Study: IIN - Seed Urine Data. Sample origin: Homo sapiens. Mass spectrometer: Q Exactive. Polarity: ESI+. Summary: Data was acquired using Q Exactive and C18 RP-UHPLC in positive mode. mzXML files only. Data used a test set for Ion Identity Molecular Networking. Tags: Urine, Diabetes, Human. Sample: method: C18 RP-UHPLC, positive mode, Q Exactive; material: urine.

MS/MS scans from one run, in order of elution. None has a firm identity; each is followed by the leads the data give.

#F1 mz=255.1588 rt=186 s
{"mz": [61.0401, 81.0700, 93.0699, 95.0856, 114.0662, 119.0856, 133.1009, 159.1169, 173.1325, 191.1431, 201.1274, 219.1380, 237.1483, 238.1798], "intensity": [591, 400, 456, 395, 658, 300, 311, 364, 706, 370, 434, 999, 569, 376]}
Ion C14H23O4+, likely [M+H]+ of C14H22O4; structure open. (p = 0.82).
Peak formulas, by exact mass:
- 237.1483: C14H21O3+ loss of H2O
- 219.1380: C14H19O2+ loss of 2 H2O
- 201.1274: C14H17O+ loss of 3 H2O
- 191.1431: C13H19O+ loss of CH2O2 + H2O
- 173.1325: C13H17+ loss of CH6O4
- 159.1169: C12H15+ loss of C2H8O4
- 133.1009: C10H13+ loss of C4H10O4
- 119.0856: C9H11+ loss of C5H12O4
- 95.0856: C7H11+ loss of C7H12O4
- 93.0699: C7H9+ loss of C7H14O4
- 81.0700: C6H9+ loss of C8H14O4

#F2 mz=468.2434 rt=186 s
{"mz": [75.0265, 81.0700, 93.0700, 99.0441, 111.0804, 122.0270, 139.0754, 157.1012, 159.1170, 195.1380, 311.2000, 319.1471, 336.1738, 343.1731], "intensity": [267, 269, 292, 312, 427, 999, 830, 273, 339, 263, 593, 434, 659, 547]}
Ion C20H38NO11+, likely [M+NH4]+ of C20H34O11; structure open. This scan alone may not settle the call. (p = 0.92).
Peak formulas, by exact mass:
- 195.1380: C12H19O2+
- 159.1170: C12H15+
- 157.1012: C12H13+
- 139.0754: C8H11O2+
- 111.0804: C7H11O+
- 99.0441: C5H7O2+
- 93.0700: C7H9+
- 81.0700: C6H9+

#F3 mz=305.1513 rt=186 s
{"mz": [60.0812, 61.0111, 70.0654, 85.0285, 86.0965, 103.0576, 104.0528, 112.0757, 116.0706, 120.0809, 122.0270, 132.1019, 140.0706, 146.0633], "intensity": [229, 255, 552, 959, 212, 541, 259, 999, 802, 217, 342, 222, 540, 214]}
Tentative formulas, best first: C13H25N2O4S+ (score 0.53, explains 100%). The first would be C13H24N2O4S as [M+H]+. Under C13H25N2O4S+: fragments: 146.0633 C6H12NOS+, 140.0706 C7H10NO2+, 132.1019 C6H14NO2+, 122.0270 C3H8NO2S+, 120.0809 C8H10N+, 116.0706 C5H10NO2+, 112.0757 C6H10NO+, 104.0528 C4H10NS+, 103.0576 C5H11S+, 86.0965 C5H12N+, 85.0285 C4H5O2+, 70.0654 C4H8N+, 61.0111 C2H5S+, 60.0812 C3H10N+.

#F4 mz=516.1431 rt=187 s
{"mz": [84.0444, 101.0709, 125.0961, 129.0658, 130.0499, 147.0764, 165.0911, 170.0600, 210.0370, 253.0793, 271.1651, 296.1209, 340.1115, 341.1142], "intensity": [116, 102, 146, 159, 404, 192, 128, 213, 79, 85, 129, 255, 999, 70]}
Mass differences fit C6H8O6 to 340.1115. By mass alone: 147.0764 C5H11N2O3+, 130.0499 C5H8NO3+, 129.0658 C5H9N2O2+, 125.0961 C8H13O+, 101.0709 C4H9N2O+, 84.0444 C4H6NO+. Tentative formulas, best first: C24H26N3O8S+ (score 0.23, explains 98%).

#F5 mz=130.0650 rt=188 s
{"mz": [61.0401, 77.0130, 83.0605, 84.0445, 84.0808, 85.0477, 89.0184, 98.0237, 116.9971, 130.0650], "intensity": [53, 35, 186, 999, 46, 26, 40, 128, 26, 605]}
Unassigned.

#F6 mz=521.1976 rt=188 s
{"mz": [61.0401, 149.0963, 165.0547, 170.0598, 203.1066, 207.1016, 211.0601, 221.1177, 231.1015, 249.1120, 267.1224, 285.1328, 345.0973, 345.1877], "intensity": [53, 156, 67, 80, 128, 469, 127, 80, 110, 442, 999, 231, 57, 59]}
Tentative formulas, best first: C21H33N2O13+ (score 0.86, explains 100%). Under C21H33N2O13+: peaks explained: 345.0973 C18H17O7+, 285.1328 C14H21O6+, 267.1224 C14H19O5+, 249.1120 C14H17O4+, 231.1015 C14H15O3+, 221.1177 C13H17O3+, 211.0601 C10H11O5+, 207.1016 C12H15O3+, 203.1066 C13H15O2+, 170.0598 C11H8NO+, 165.0547 C9H9O3+, 149.0963 C10H13O+.

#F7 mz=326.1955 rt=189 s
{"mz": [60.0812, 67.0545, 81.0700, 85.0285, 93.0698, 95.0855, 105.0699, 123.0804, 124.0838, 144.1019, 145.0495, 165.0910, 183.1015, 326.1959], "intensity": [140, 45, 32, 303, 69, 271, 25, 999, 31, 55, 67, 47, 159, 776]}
Tentatively the lipid CAR 10:3;O (C17H27NO5, [M+H]+). (p = 0.58).
Peak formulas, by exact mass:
- 326.1959: precursor
- 183.1015: C10H15O3+ loss of C7H13NO2
- 165.0910: C10H13O2+ loss of C7H15NO3
- 145.0495: C6H9O4+ loss of C11H19NO
- 144.1019: C7H14NO2+ loss of C10H14O3
- 123.0804: C8H11O+
- 95.0855: C7H11+
- 93.0698: C7H9+
- 85.0285: C4H5O2+
- 67.0545: C5H7+
- 60.0812: C3H10N+

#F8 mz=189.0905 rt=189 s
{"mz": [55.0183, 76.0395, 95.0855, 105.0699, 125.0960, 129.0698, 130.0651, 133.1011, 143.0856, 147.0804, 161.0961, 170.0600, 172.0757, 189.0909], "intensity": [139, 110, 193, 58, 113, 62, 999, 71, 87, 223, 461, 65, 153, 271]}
Ion formula C12H13O2+; adduct and structure open. May be an in-source fragment.

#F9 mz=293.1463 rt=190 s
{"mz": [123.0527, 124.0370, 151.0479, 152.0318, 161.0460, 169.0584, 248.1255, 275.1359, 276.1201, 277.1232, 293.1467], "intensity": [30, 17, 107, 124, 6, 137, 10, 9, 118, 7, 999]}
Tentatively the lipid FA 8:1 amide of glutamine (C13H22N2O4, [M+Na]+). (p = 0.57).
Peak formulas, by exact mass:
- 293.1467: precursor
- 276.1201: C13H19NNaO4+ loss of NH3
- 275.1359: C13H20N2NaO3+ loss of H2O
- 248.1255: C12H19NNaO3+ loss of CH3NO
- 169.0584: C5H10N2NaO3+ loss of C8H12O
- 152.0318: C5H7NNaO3+ loss of C8H15NO
- 151.0479: C5H8N2NaO2+ loss of C8H14O2
- 124.0370: C4H7NNaO2+ loss of C9H15NO2
- 123.0527: C4H8N2NaO+ loss of C9H14O3

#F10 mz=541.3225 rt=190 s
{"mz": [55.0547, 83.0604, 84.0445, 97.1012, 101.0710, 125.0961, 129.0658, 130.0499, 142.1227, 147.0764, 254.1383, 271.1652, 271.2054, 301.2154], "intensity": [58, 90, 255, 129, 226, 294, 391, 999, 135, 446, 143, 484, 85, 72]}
Tentative composition C26H45N4O8+. Likely class: Carboxylic acids and derivatives. (p = 0.85).
Peak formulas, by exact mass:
- 301.2154: C20H29O2+
- 271.2054: C19H27O+
- 271.1652: C13H23N2O4+
- 254.1383: C13H20NO4+
- 147.0764: C5H11N2O3+
- 142.1227: C8H16NO+
- 130.0499: C5H8NO3+
- 129.0658: C5H9N2O2+
- 125.0961: C8H13O+
- 101.0710: C4H9N2O+
- 97.1012: C7H13+
- 84.0445: C4H6NO+
- 83.0604: C4H7N2+
- 55.0547: C4H7+

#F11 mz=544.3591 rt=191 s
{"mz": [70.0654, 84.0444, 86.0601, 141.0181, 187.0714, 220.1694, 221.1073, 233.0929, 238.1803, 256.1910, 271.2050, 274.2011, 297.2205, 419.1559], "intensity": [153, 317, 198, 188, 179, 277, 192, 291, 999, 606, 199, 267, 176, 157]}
By mass alone: 86.0601 C4H8NO+, 84.0444 C4H6NO+, 70.0654 C4H8N+. Commonly read as 84.0444 (glutamate or glutamine fragment), 70.0654 (proline immonium), though other structures fit. Tentative formulas, best first: C27H50N3O8+ (score 0.31, explains 92%).

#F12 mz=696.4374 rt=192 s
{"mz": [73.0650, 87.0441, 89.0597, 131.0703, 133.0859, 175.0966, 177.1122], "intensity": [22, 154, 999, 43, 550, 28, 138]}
Likely HO-PEG15-OH, OCCOCCOCCOCCOCCOCCOCCOCCOCCOCCOCCOCCOCCOCCOCCO (C30H62O16, [M+NH4]+). Likely class: Organooxygen compounds. (p = 0.89).
Peak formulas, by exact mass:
- 177.1122: C8H17O4+ (*CCOCCOCCOCCO)
- 133.0859: C6H13O3+ (*CCOCCOCCO)
- 131.0703: C6H11O3+
- 89.0597: C4H9O2+ (*CCOCCO)
- 87.0441: C4H7O2+
Candidates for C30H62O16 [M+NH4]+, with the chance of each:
- HO-PEG15-OH, OCCOCCOCCOCCOCCOCCOCCOCCOCCOCCOCCOCCOCCOCCOCCO (89%)
- other (11%)

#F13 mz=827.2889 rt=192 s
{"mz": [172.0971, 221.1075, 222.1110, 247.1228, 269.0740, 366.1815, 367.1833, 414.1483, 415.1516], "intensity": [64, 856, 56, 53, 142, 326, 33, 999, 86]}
Ion C42H47N6O8S2+, likely [2M+H]+ of C21H23N3O4S; structure open. Likely class: Benzothiazepines. Another ion of the same compound would help confirm this. (p = 0.83).
Peak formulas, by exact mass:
- 172.0971: C8H14NO3+

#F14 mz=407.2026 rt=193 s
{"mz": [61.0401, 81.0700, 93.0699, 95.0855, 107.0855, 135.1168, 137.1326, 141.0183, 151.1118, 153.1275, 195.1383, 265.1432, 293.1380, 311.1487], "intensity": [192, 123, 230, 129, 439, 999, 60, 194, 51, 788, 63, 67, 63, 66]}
Tentative formulas, best first: C17H31N2O9+ (score 0.55, explains 97%). Under C17H31N2O9+: peaks explained: 311.1487 C16H23O6+, 293.1380 C16H21O5+, 265.1432 C15H21O4+, 195.1383 C12H19O2+, 153.1275 C10H17O+, 151.1118 C10H15O+, 141.0183 C6H5O4+, 137.1326 C10H17+, 135.1168 C10H15+, 107.0855 C8H11+, 95.0855 C7H11+, 93.0699 C7H9+, 81.0700 C6H9+.

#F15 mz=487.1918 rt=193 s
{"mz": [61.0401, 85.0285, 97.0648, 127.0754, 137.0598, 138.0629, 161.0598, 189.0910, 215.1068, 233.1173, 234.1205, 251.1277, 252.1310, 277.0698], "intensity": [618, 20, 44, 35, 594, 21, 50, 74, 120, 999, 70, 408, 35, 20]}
Tentative formulas, best first: C21H31N2O11+ (score 0.69, explains 98%). Under C21H31N2O11+: fragment formulas: 251.1277 C14H19O4+, 233.1173 C14H17O3+, 215.1068 C14H15O2+, 189.0910 C12H13O2+, 161.0598 C10H9O2+, 137.0598 C8H9O2+, 97.0648 C6H9O+.

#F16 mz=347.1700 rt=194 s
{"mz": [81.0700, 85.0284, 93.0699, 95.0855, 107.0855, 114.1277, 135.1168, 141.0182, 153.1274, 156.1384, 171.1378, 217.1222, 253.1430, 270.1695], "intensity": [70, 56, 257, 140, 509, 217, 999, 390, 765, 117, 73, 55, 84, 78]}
Ion C16H27O8+, likely [M+H]+ of C16H26O8; structure open. (p = 0.84).
Peak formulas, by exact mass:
- 253.1430: C14H21O4+ loss of C2H6O4
- 217.1222: C14H17O2+ loss of C2H10O6
- 171.1378: C10H19O2+ loss of C6H8O6
- 153.1274: C10H17O+ loss of C6H10O7
- 141.0182: C6H5O4+
- 135.1168: C10H15+
- 107.0855: C8H11+
- 95.0855: C7H11+
- 93.0699: C7H9+
- 85.0284: C4H5O2+
- 81.0700: C6H9+

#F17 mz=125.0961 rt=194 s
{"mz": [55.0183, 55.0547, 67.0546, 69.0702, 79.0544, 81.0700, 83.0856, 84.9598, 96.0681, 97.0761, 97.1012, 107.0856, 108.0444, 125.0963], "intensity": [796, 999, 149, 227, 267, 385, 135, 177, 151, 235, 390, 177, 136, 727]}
Ion C8H13O+, likely [M+H]+ of C8H12O; structure open. (p = 0.77).
Peak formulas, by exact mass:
- 125.0963: precursor
- 107.0856: C8H11+ loss of H2O
- 97.1012: C7H13+ loss of CO
- 83.0856: C6H11+ loss of C2H2O
- 81.0700: C6H9+ loss of C2H4O
- 79.0544: C6H7+ loss of C2H6O
- 69.0702: C5H9+ loss of C3H4O
- 67.0546: C5H7+ loss of C3H6O
- 55.0547: C4H7+ loss of C4H6O
- 55.0183: C3H3O+ loss of C5H10

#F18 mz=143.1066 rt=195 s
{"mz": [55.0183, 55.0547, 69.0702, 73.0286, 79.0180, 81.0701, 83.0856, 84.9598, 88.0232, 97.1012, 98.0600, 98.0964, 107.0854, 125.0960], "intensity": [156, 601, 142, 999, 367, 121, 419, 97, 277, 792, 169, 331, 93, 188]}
Ion C8H15O2+, likely [M+H]+ of C8H14O2; structure open. (p = 0.89).
Peak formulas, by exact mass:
- 125.0960: C8H13O+ loss of H2O
- 107.0854: C8H11+ loss of 2 H2O
- 97.1012: C7H13+ loss of CH2O2
- 83.0856: C6H11+ loss of C2H4O2
- 81.0701: C6H9+ loss of C2H6O2
- 73.0286: C3H5O2+ loss of C5H10
- 69.0702: C5H9+ loss of C3H6O2
- 55.0547: C4H7+ loss of C4H8O2
- 55.0183: C3H3O+ loss of C5H12O
Candidates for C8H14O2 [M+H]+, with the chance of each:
- CCCC1CCCC(=O)O1 (21%)
- gamma-Octanolactone, CCCCC1CCC(=O)O1 (13%)
- 6,6-dimethyloxepan-2-one, CC1(C)CCCC(=O)OC1 (3%)
- other (63%)

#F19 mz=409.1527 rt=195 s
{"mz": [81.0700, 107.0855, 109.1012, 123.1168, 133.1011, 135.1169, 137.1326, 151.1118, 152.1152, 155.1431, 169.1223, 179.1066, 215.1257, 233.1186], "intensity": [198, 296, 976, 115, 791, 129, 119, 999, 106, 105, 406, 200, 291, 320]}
By mass alone: 169.1223 C10H17O2+, 155.1431 C10H19O+, 151.1118 C10H15O+, 137.1326 C10H17+, 135.1169 C10H15+, 133.1011 C10H13+, 123.1168 C9H15+, 109.1012 C8H13+, 107.0855 C8H11+, 81.0700 C6H9+.

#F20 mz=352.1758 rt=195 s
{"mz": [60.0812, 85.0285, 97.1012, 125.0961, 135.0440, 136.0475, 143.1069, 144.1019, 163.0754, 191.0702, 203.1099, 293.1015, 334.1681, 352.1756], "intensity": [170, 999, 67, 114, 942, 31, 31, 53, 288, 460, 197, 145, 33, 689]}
Ion C18H26NO6+, likely [M+H]+ of C18H25NO6; structure open. (p = 0.76).
Peak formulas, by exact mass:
- 352.1756: precursor
- 293.1015: C15H17O6+ loss of C3H9N
- 191.0702: C11H11O3+ loss of C7H15NO3
- 163.0754: C10H11O2+ loss of C8H15NO4
- 144.1019: C7H14NO2+
- 135.0440: C8H7O2+
- 125.0961: C8H13O+
- 97.1012: C7H13+
- 85.0285: C4H5O2+
- 60.0812: C3H10N+
Candidates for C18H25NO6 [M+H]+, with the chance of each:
- COc1ccc(C(=O)CCC(=O)OC(CC(=O)[O-])C[N+](C)(C)C)cc1 (in silico) (9%)
- COc1cccc(C(=O)CCC(=O)OC(CC(=O)[O-])C[N+](C)(C)C)c1 (in silico) (4%)
- other (87%)

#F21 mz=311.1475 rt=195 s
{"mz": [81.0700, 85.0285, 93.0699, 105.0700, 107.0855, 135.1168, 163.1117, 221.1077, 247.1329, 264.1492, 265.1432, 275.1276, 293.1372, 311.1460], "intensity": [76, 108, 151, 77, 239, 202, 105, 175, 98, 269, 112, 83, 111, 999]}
Mass differences fit H2O to 293.1372, CH2O2 to 265.1432, CH2O2 + H2O to 247.1329, C6H8O6 to 135.1168. By mass alone: 163.1117 C11H15O+, 135.1168 C10H15+, 107.0855 C8H11+, 105.0700 C8H9+, 93.0699 C7H9+, 85.0285 C4H5O2+, 81.0700 C6H9+.

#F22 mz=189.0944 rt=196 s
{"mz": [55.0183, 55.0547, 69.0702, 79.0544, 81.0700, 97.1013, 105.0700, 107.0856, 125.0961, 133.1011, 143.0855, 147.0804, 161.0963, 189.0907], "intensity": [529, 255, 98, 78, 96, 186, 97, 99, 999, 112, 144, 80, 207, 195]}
Tentative composition C9H17O2S+. (p = 0.78).
Peak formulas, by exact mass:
- 125.0961: C8H13O+ loss of CH4OS
- 107.0856: C8H11+ loss of CH6O2S
- 105.0700: C8H9+ loss of CH8O2S
- 97.1013: C7H13+ loss of C2H4O2S
- 81.0700: C6H9+ loss of C3H8O2S
- 79.0544: C6H7+ loss of C3H10O2S
- 69.0702: C5H9+ loss of C4H8O2S
- 55.0547: C4H7+ loss of C5H10O2S
- 55.0183: C3H3O+ loss of C6H14OS

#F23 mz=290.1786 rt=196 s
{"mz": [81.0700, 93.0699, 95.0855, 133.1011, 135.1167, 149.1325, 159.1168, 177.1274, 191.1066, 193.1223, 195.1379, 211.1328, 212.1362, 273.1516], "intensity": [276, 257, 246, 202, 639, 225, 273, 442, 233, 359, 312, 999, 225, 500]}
Ion formula C14H28NO3S+; adduct and structure open. This scan alone may not settle the call. (p = 0.93).
Peak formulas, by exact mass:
- 273.1516: C14H25O3S+ loss of NH3
- 211.1328: C12H19O3+ loss of C2H9NS
- 195.1379: C12H19O2+ loss of C2H9NOS
- 193.1223: C12H17O2+ loss of C2H11NOS
- 177.1274: C12H17O+ loss of C2H11NO2S
- 159.1168: C12H15+ loss of C2H13NO3S
- 149.1325: C11H17+ loss of C3H11NO3S
- 135.1167: C10H15+ loss of C4H13NO3S
- 133.1011: C10H13+ loss of C4H15NO3S
- 95.0855: C7H11+ loss of C7H17NO3S
- 93.0699: C7H9+ loss of C7H19NO3S
- 81.0700: C6H9+

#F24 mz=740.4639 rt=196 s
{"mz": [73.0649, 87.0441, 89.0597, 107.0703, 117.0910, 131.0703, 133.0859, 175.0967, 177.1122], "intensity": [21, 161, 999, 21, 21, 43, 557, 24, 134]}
Likely HO-PEG16-OH, OCCOCCOCCOCCOCCOCCOCCOCCOCCOCCOCCOCCOCCOCCOCCOCCO (C32H66O17, [M+NH4]+). Likely class: Organooxygen compounds. (p = 0.84).
Peak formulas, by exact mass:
- 177.1122: C8H17O4+ (*CCOCCOCCOCCO)
- 133.0859: C6H13O3+ (*CCOCCOCCO)
- 131.0703: C6H11O3+
- 89.0597: C4H9O2+ (*CCOCCO)
- 87.0441: C4H7O2+
Candidates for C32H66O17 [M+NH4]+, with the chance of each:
- HO-PEG16-OH, OCCOCCOCCOCCOCCOCCOCCOCCOCCOCCOCCOCCOCCOCCOCCOCCO (84%)
- other (16%)

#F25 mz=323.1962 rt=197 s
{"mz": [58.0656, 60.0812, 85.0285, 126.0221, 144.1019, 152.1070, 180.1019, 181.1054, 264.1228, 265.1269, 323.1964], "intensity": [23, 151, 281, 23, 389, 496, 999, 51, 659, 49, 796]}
Ion C17H27N2O4+, likely [M+H]+ of C17H26N2O4; structure open. (p = 0.80).
Peak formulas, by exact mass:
- 323.1964: precursor
- 264.1228: C14H18NO4+ loss of C3H9N
- 180.1019: C10H14NO2+ loss of C7H13NO2
- 152.1070: C9H14NO+ loss of C8H13NO3
- 144.1019: C7H14NO2+ loss of C10H13NO2
- 85.0285: C4H5O2+
- 60.0812: C3H10N+
Candidates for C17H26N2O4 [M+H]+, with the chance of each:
- CCCCc1ccc(C(=O)OC(CC(=O)[O-])C[N+](C)(C)C)nc1 (in silico) (17%)
- other (83%)

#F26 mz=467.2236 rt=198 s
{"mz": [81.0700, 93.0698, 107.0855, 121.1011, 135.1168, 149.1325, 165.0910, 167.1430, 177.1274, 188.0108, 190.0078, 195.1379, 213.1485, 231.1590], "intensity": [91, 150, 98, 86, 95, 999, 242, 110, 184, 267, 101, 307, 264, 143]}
Tentative composition C19H35N2O11+. (p = 0.77).
Peak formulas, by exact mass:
- 231.1590: C12H23O4+
- 213.1485: C12H21O3+
- 195.1379: C12H19O2+
- 177.1274: C12H17O+
- 167.1430: C11H19O+
- 165.0910: C10H13O2+
- 149.1325: C11H17+
- 135.1168: C10H15+
- 121.1011: C9H13+
- 107.0855: C8H11+
- 93.0698: C7H9+
- 81.0700: C6H9+

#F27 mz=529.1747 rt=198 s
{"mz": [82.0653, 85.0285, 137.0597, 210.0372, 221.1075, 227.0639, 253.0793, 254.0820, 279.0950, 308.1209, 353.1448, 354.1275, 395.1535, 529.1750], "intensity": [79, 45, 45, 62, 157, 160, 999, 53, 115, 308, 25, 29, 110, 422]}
By mass alone: 82.0653 C5H8N+. Tentative formulas, best first: C25H29N4O7S+ (score 0.09, explains 100%).

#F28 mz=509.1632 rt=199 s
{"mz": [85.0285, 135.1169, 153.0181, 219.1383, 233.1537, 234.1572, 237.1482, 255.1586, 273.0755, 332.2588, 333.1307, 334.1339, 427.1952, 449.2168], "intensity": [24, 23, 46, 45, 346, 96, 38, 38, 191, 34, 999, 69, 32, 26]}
Tentative composition C22H30NaO12+. (p = 0.51).
Peak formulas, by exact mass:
- 333.1307: C16H22NaO6+ loss of C6H8O6
- 273.0755: C15H13O5+
- 233.1537: C15H21O2+
- 219.1383: C14H19O2+
- 153.0181: C7H5O4+

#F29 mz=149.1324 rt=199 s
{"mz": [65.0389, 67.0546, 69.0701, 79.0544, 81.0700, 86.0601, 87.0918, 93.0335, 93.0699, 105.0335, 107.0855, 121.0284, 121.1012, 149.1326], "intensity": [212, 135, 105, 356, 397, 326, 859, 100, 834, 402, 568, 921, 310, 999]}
Ion formula C11H17+; adduct and structure open. (p = 1.00).
Peak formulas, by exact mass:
- 149.1326: precursor
- 121.1012: C9H13+ loss of C2H4
- 107.0855: C8H11+ loss of C3H6
- 93.0699: C7H9+ loss of C4H8
- 81.0700: C6H9+ loss of C5H8
- 79.0544: C6H7+ loss of C5H10
- 69.0701: C5H9+ loss of C6H8
- 67.0546: C5H7+ loss of C6H10
- 65.0389: C5H5+ loss of C6H12
